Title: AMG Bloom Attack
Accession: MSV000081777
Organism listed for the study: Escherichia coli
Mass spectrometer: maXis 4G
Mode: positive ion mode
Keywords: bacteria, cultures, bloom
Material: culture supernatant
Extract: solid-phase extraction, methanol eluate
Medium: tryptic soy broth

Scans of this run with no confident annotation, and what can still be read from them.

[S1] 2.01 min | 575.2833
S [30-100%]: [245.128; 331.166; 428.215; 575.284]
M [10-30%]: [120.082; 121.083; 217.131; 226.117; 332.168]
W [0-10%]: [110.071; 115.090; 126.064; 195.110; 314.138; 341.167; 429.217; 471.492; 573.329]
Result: [M+H]+ of C27H38N6O8; a weak lead is NC(=O)CCC(NC(=O)C1CCCN1C(=O)C1CCCN1C(=O)C(N)Cc1ccccc1)C(=O)NC(CO)C(=O)O or something close to it. Likely class: Polypeptides. A better scan would help confirm this. Confidence 0.68.
Assigned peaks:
110.071 C5H8N3+
226.117 C10H16N3O3+
245.128 C14H17N2O2+
575.284 precursor
Chance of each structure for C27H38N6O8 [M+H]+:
NC(=O)CCC(NC(=O)C1CCCN1C(=O)C1CCCN1C(=O)C(N)Cc1ccccc1)C(=O)NC(CO)C(=O)O, p=68%
not listed, p=32%

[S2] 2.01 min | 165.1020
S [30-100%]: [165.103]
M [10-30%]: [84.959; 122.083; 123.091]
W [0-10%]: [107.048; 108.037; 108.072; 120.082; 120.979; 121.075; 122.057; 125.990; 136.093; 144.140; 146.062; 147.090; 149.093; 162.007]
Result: Likely formula C9H12N2O ([M+H]+, ion C9H13N2O+). Confidence 0.81.
Assigned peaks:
107.048 C7H7O+
121.075 C7H9N2+
123.091 C7H11N2+
147.090 C9H11N2+
165.103 precursor
Chance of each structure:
Cc1ncc(CC2CO2)nc1C as [M+H]+ (in silico), p=7%
1-(2-amino-3-methylpyridin-1-ium-1-yl)propan-2-one, CC(=O)C[n+]1cccc(C)c1N as [M]+, p=5%
Cc1cnc(CC2CO2)c(C)n1 as [M+H]+ (in silico), p=4%
not listed, p=84%

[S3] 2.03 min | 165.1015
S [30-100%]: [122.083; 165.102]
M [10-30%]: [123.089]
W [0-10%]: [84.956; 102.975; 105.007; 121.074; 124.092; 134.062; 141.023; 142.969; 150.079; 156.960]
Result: The ion is C9H13N2O+. A better scan would help confirm this.

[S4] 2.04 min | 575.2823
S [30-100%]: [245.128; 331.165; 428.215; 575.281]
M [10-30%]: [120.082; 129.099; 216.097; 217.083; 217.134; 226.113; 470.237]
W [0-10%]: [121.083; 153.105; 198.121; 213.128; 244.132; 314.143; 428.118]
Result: [M+H]+ of C27H38N6O8; a weak lead is NC(=O)CCC(NC(=O)C1CCCN1C(=O)C1CCCN1C(=O)C(N)Cc1ccccc1)C(=O)NC(CO)C(=O)O or something close to it. Likely class: Polypeptides. A better scan would help confirm this. Confidence 0.70.
Assigned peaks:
120.082 C8H10N+
213.128 C15H17O+
216.097 C8H14N3O4+
217.134 C13H17N2O+
226.113 C5H16N5O5+
244.132 C15H18NO2+
245.128 C14H17N2O2+
331.165 C18H23N2O4+
470.237 C24H32N5O5+
575.281 precursor
Chance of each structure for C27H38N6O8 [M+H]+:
NC(=O)CCC(NC(=O)C1CCCN1C(=O)C1CCCN1C(=O)C(N)Cc1ccccc1)C(=O)NC(CO)C(=O)O, p=70%
not listed, p=30%

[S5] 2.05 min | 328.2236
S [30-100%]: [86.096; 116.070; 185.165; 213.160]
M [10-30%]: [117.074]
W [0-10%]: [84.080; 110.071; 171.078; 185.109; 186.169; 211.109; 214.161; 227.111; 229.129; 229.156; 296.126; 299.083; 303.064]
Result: [M+H]+ of C16H29N3O4; a weak lead is Leu-Val-Pro, CC(C)CC(N)C(=O)NC(C(=O)N1CCCC1C(=O)O)C(C)C or something close to it. Confidence 0.52.
Assigned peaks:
86.096 C5H12N+
110.071 C5H8N3+
116.070 C5H10NO2+
185.165 C10H21N2O+
213.160 C11H21N2O2+
Chance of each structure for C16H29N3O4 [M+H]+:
Ile-Val-Pro, CCC(C)C(N)C(=O)NC(C(=O)N1CCCC1C(=O)O)C(C)C, p=10%
Val-Ile-Pro, CCC(C)C(NC(=O)C(N)C(C)C)C(=O)N1CCCC1C(=O)O, p=8%
Leu-Val-Pro, CC(C)CC(N)C(=O)NC(C(=O)N1CCCC1C(=O)O)C(C)C, p=6%
Val-Leu-Pro, CC(C)CC(NC(=O)C(N)C(C)C)C(=O)N1CCCC1C(=O)O, p=4%
not listed, p=72%

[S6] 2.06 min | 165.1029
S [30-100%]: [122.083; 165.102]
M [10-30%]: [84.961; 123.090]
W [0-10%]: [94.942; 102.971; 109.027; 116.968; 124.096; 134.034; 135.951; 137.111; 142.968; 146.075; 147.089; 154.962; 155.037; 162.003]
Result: Likely formula C9H12N2O ([M+H]+, ion C9H13N2O+). A better scan would help confirm this. Confidence 0.93.
Assigned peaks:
123.090 C7H11N2+
165.102 precursor

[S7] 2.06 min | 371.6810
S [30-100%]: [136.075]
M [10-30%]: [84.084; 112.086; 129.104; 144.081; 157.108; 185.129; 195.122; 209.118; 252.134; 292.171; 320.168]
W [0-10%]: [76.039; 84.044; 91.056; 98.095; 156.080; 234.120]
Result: Small ions: 144.081 C10H10N+, 129.104 C6H13N2O+, 98.095 C6H12N+, 76.039 C2H6NO2+. Formula: undetermined. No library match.

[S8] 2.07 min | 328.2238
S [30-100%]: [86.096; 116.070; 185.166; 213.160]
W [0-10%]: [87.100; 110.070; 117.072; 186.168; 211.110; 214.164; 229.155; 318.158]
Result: [M+H]+ of C16H29N3O4; a weak lead is Leu-Val-Pro, CC(C)CC(N)C(=O)NC(C(=O)N1CCCC1C(=O)O)C(C)C or something close to it. Likely class: Carboxylic acids and derivatives. Confidence 0.52.
Assigned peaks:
86.096 C5H12N+
110.070 C5H8N3+
116.070 C5H10NO2+
185.166 C10H21N2O+
213.160 C11H21N2O2+
229.155 C11H21N2O3+
Chance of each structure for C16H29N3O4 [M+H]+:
Ile-Val-Pro, CCC(C)C(N)C(=O)NC(C(=O)N1CCCC1C(=O)O)C(C)C, p=10%
Val-Ile-Pro, CCC(C)C(NC(=O)C(N)C(C)C)C(=O)N1CCCC1C(=O)O, p=8%
Leu-Val-Pro, CC(C)CC(N)C(=O)NC(C(=O)N1CCCC1C(=O)O)C(C)C, p=6%
Val-Leu-Pro, CC(C)CC(NC(=O)C(N)C(C)C)C(=O)N1CCCC1C(=O)O, p=4%
not listed, p=72%

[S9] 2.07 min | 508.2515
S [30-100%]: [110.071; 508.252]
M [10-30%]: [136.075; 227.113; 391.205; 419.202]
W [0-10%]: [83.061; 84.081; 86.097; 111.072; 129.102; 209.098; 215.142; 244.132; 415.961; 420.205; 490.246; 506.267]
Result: Likely formula C22H33N7O7 ([M+H]+, ion C22H34N7O7+). Likely class: Polypeptides. Confidence 0.83.
Assigned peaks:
83.061 C4H7N2+
84.081 C5H10N+
86.097 C5H12N+
110.071 C5H8N3+
129.102 C6H13N2O+
136.075 C8H10NO+
215.142 C15H19O+
419.202 C19H27N6O5+
508.252 precursor
Chance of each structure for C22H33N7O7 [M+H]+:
CC(C)CC(NC(=O)CNC(=O)C1CCC(=O)N1)C(=O)NC(Cc1cnc[nH]1)C(=O)NC(C)C(=O)O (in silico), p=12%
CCC(C)C(NC(=O)CNC(=O)C1CCC(=O)N1)C(=O)NC(Cc1cnc[nH]1)C(=O)NC(C)C(=O)O (in silico), p=7%
not listed, p=81%

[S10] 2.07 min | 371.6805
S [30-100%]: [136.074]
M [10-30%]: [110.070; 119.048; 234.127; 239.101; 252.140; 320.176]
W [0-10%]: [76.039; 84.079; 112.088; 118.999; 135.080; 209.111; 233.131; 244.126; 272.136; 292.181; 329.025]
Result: Small ions: 76.039 C2H6NO2+. Formula: undetermined. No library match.

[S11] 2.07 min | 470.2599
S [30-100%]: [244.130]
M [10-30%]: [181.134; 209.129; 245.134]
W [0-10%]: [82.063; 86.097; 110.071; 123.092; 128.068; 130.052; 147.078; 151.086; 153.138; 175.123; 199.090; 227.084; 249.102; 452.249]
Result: Tentative composition C21H36N5O7+. Another ion of the same compound would help confirm this. Confidence 0.75.
Assigned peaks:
147.078 C5H11N2O3+
151.086 C8H11N2O+
181.134 C10H17N2O+
209.129 C11H17N2O2+
227.084 C18H11+
244.130 C10H18N3O4+
249.102 C16H13N2O+
452.249 C21H34N5O6+

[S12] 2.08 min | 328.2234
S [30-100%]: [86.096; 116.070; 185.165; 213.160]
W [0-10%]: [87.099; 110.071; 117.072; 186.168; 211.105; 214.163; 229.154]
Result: [M+H]+ of C16H29N3O4; a weak lead is Ile-Val-Pro, CCC(C)C(N)C(=O)NC(C(=O)N1CCCC1C(=O)O)C(C)C or something close to it. Confidence 0.52.
Assigned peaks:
86.096 C5H12N+
116.070 C5H10NO2+
185.165 C10H21N2O+
213.160 C11H21N2O2+
229.154 C11H21N2O3+
Chance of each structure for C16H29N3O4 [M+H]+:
Val-Leu-Pro, CC(C)CC(NC(=O)C(N)C(C)C)C(=O)N1CCCC1C(=O)O, p=29%
Val-Ile-Pro, CCC(C)C(NC(=O)C(N)C(C)C)C(=O)N1CCCC1C(=O)O, p=14%
Ile-Val-Pro, CCC(C)C(N)C(=O)NC(C(=O)N1CCCC1C(=O)O)C(C)C, p=6%
Leu-Val-Pro, CC(C)CC(N)C(=O)NC(C(=O)N1CCCC1C(=O)O)C(C)C, p=5%
not listed, p=46%

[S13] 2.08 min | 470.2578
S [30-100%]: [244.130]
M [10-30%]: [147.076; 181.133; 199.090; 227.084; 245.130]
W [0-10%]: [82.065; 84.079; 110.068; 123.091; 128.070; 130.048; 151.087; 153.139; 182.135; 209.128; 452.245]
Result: Tentative composition C21H36N5O7+. Another ion of the same compound would help confirm this. Confidence 0.64.
Assigned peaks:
82.065 C5H8N+
123.091 C7H11N2+
147.076 C5H11N2O3+
151.087 C8H11N2O+
153.139 C9H17N2+
181.133 C10H17N2O+
209.128 C11H17N2O2+
227.084 C18H11+
244.130 C10H18N3O4+

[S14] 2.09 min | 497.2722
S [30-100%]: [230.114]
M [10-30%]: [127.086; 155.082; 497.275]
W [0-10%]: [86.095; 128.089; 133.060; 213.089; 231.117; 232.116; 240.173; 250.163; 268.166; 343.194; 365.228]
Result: [M+H]+ of C22H36N6O7; a weak lead is CCC(C)C(NC(=O)C1CCCN1C(=O)CN)C(=O)N1CCCC1C(=O)NC(CC(N)=O)C(=O)O or something close to it. Likely class: Polypeptides. Confidence 0.52.
Assigned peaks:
86.095 C5H12N+
127.086 C6H11N2O+
133.060 C4H9N2O3+
155.082 C7H11N2O2+
230.114 C9H16N3O4+
497.275 precursor
Chance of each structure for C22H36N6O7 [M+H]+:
CCC(C)C(NC(=O)C1CCCN1C(=O)CN)C(=O)N1CCCC1C(=O)NC(CC(N)=O)C(=O)O, p=30%
CC(C)CC(NC(=O)C1CCCN1C(=O)CN)C(=O)N1CCCC1C(=O)NC(CC(N)=O)C(=O)O (in silico), p=10%
not listed, p=60%

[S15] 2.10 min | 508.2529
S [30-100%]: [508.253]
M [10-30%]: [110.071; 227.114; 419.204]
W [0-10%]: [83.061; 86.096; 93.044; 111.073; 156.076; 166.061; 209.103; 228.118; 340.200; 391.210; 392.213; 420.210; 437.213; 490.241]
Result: Likely formula C22H33N7O7 ([M+H]+, ion C22H34N7O7+). Likely class: Polypeptides. Confidence 0.89.
Assigned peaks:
83.061 C4H7N2+
86.096 C5H12N+
110.071 C5H8N3+
419.204 C19H27N6O5+
437.213 C19H29N6O6+
490.241 C22H32N7O6+
508.253 precursor
Chance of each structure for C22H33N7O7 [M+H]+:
CC(C)CC(NC(=O)CNC(=O)C1CCC(=O)N1)C(=O)NC(Cc1cnc[nH]1)C(=O)NC(C)C(=O)O (in silico), p=12%
CCC(C)C(NC(=O)CNC(=O)C1CCC(=O)N1)C(=O)NC(Cc1cnc[nH]1)C(=O)NC(C)C(=O)O (in silico), p=7%
not listed, p=81%

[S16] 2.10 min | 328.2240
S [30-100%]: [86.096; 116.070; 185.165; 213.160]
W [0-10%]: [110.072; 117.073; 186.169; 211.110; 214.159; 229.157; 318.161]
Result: [M+H]+ of C16H29N3O4; a weak lead is Leu-Val-Pro, CC(C)CC(N)C(=O)NC(C(=O)N1CCCC1C(=O)O)C(C)C or something close to it. Likely class: Carboxylic acids and derivatives. Confidence 0.52.
Assigned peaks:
86.096 C5H12N+
116.070 C5H10NO2+
185.165 C10H21N2O+
213.160 C11H21N2O2+
Chance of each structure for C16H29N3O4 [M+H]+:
Ile-Val-Pro, CCC(C)C(N)C(=O)NC(C(=O)N1CCCC1C(=O)O)C(C)C, p=10%
Val-Ile-Pro, CCC(C)C(NC(=O)C(N)C(C)C)C(=O)N1CCCC1C(=O)O, p=8%
Leu-Val-Pro, CC(C)CC(N)C(=O)NC(C(=O)N1CCCC1C(=O)O)C(C)C, p=6%
Val-Leu-Pro, CC(C)CC(NC(=O)C(N)C(C)C)C(=O)N1CCCC1C(=O)O, p=4%
not listed, p=72%

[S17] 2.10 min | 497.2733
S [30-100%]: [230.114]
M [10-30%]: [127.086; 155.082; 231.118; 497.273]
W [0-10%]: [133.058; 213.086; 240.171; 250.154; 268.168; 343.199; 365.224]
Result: [M+H]+ of C22H36N6O7; a weak lead is CCC(C)C(NC(=O)C1CCCN1C(=O)CN)C(=O)N1CCCC1C(=O)NC(CC(N)=O)C(=O)O or something close to it. Likely class: Polypeptides. Confidence 0.52.
Assigned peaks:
127.086 C6H11N2O+
155.082 C7H11N2O2+
230.114 C9H16N3O4+
497.273 precursor
Chance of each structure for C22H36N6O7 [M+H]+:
CCC(C)C(NC(=O)C1CCCN1C(=O)CN)C(=O)N1CCCC1C(=O)NC(CC(N)=O)C(=O)O, p=30%
CC(C)CC(NC(=O)C1CCCN1C(=O)CN)C(=O)N1CCCC1C(=O)NC(CC(N)=O)C(=O)O (in silico), p=10%
not listed, p=60%

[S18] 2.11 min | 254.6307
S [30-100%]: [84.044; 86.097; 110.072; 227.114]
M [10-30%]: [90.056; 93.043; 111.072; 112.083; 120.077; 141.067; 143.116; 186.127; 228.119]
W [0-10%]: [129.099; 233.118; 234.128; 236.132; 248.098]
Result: Formula: undetermined. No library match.

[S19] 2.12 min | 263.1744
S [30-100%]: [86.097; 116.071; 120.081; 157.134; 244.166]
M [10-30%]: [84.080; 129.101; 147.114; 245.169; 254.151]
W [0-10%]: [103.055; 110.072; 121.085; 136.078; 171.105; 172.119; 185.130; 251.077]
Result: Likely formula C15H22N2O2 ([M+H]+, ion C15H23N2O2+). A better scan would help confirm this. Confidence 0.79.
Assigned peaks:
84.080 C5H10N+
86.097 C5H12N+
103.055 C8H7+
116.071 C5H10NO2+
120.081 C8H10N+
129.101 C6H13N2O+
157.134 C8H17N2O+
185.130 C9H17N2O2+

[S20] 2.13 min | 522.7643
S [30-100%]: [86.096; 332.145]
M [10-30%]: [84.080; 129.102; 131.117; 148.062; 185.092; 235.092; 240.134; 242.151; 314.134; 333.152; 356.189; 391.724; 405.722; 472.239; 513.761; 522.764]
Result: Small ions: 86.096 C5H12N+, 84.080 C5H10N+. Commonly read as 86.096 (leucine or isoleucine immonium), 84.080 (lysine or pipecolate immonium), though other structures fit. Formula: undetermined. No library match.

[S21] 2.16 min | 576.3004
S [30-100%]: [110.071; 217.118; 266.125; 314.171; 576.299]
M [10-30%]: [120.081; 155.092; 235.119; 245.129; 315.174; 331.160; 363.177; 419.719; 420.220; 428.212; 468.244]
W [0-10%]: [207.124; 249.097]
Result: Small ions: 120.081 C8H10N+. Formula: undetermined. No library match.

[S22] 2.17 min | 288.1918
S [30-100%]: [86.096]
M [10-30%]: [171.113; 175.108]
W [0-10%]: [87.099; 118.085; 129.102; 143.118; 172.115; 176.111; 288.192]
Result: [M+H]+ of C13H25N3O4; a weak lead is Ile-Gly-Val, CCC(C)C(N)C(=O)NCC(=O)NC(C(=O)O)C(C)C or something close to it. Likely class: Polypeptides. Confidence 0.56.
Assigned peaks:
86.096 C5H12N+
118.085 C5H12NO2+
129.102 C6H13N2O+
143.118 C7H15N2O+
171.113 C8H15N2O2+
175.108 C7H15N2O3+
288.192 precursor
Chance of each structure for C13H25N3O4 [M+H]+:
Ile-Gly-Val, CCC(C)C(N)C(=O)NCC(=O)NC(C(=O)O)C(C)C, p=56%
Leu-Gly-Val, CC(C)CC(N)C(=O)NCC(=O)NC(C(=O)O)C(C)C, p=6%
not listed, p=38%

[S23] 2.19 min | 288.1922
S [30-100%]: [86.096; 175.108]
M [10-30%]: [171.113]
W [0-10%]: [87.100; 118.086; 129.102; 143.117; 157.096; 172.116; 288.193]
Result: [M+H]+ of C13H25N3O4; a weak lead is Ile-Gly-Val, CCC(C)C(N)C(=O)NCC(=O)NC(C(=O)O)C(C)C or something close to it. Likely class: Polypeptides. Confidence 0.56.
Assigned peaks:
86.096 C5H12N+
118.086 C5H12NO2+
129.102 C6H13N2O+
143.117 C7H15N2O+
171.113 C8H15N2O2+
175.108 C7H15N2O3+
288.193 precursor
Chance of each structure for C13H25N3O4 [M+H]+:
Ile-Gly-Val, CCC(C)C(N)C(=O)NCC(=O)NC(C(=O)O)C(C)C, p=56%
Leu-Gly-Val, CC(C)CC(N)C(=O)NCC(=O)NC(C(=O)O)C(C)C, p=6%
not listed, p=38%

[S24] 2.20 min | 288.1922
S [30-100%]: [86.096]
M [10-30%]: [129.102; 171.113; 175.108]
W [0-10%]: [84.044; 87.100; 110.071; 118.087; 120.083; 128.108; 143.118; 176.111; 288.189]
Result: [M+H]+ of C13H25N3O4; a weak lead is Ile-Gly-Val, CCC(C)C(N)C(=O)NCC(=O)NC(C(=O)O)C(C)C or something close to it. Likely class: Polypeptides. Confidence 0.55.
Assigned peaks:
86.096 C5H12N+
118.087 C5H12NO2+
129.102 C6H13N2O+
143.118 C7H15N2O+
171.113 C8H15N2O2+
175.108 C7H15N2O3+
288.189 precursor
Chance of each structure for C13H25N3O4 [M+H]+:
Ile-Gly-Val, CCC(C)C(N)C(=O)NCC(=O)NC(C(=O)O)C(C)C, p=55%
Leu-Gly-Val, CC(C)CC(N)C(=O)NCC(=O)NC(C(=O)O)C(C)C, p=6%
not listed, p=39%

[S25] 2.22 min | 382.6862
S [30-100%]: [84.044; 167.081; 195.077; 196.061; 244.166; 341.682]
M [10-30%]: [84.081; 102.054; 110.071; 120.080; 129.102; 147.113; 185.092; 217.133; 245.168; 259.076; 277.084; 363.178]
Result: Small ions: 102.054 C4H8NO2+, 84.081 C5H10N+. Commonly read as 84.081 (lysine or pipecolate immonium), though other structures fit. Formula: undetermined. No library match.
